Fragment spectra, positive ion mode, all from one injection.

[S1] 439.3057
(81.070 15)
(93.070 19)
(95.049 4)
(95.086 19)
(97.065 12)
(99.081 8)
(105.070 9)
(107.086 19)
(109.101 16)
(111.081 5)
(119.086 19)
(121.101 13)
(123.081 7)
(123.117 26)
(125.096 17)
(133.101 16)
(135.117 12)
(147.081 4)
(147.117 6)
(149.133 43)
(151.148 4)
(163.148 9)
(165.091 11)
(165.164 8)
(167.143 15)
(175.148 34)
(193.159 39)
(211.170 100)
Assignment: Small ions: 167.143 C11H19O+, 165.164 C12H21+, 163.148 C12H19+, 149.133 C11H17+, 147.117 C11H15+, 135.117 C10H15+, 133.101 C10H13+, 125.096 C8H13O+, 123.117 C9H15+, 123.081 C8H11O+, 121.101 C9H13+, 119.086 C9H11+, 109.101 C8H13+, 107.086 C8H11+, 105.070 C8H9+, 99.081 C6H11O+, 97.065 C6H9O+, 95.086 C7H11+, 93.070 C7H9+, 81.070 C6H9+. tR 567 s.

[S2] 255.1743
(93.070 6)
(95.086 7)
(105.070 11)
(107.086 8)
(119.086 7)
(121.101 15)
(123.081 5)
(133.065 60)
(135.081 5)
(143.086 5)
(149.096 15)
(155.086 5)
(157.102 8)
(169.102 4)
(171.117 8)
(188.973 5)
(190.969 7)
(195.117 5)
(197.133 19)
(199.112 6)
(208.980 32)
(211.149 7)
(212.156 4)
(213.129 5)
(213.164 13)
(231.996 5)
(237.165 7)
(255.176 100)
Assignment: Small ions: 171.117 C13H15+, 169.102 C13H13+, 157.102 C12H13+, 155.086 C12H11+, 149.096 C10H13O+, 143.086 C11H11+, 135.081 C9H11O+, 123.081 C8H11O+, 121.101 C9H13+, 119.086 C9H11+, 107.086 C8H11+, 105.070 C8H9+, 95.086 C7H11+, 93.070 C7H9+. tR 567 s.

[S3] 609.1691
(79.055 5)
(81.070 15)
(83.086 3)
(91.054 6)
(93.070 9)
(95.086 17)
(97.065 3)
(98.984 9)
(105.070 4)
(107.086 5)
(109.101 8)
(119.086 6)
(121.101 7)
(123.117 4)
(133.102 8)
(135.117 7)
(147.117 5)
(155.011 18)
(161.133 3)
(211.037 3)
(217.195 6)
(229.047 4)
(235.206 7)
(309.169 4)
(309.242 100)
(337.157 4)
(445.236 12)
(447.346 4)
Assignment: Small ions: 135.117 C10H15+, 133.102 C10H13+, 121.101 C9H13+, 119.086 C9H11+, 109.101 C8H13+, 107.086 C8H11+, 95.086 C7H11+, 93.070 C7H9+, 91.054 C7H7+, 81.070 C6H9+, 79.055 C6H7+. tR 565 s.

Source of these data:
Source given for the study: Pseudonitzschia
Instrument: Q-Exactive
Study design: Untargeted metabolomics of dissolved organic matter from cultures of five Pseudo-nitzschia species and from coastal seawater samples. Cultures were sampled as filtered (DOM) or unfiltered material, alongside culture medium and procedure blanks.
Preparation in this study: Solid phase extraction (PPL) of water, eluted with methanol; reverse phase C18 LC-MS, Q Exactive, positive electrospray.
Sample: material: coastal seawater dissolved organic matter; setting: coastal seawater site; extract: unfiltered
Dataset: Pseudonitzschia Metabolomes
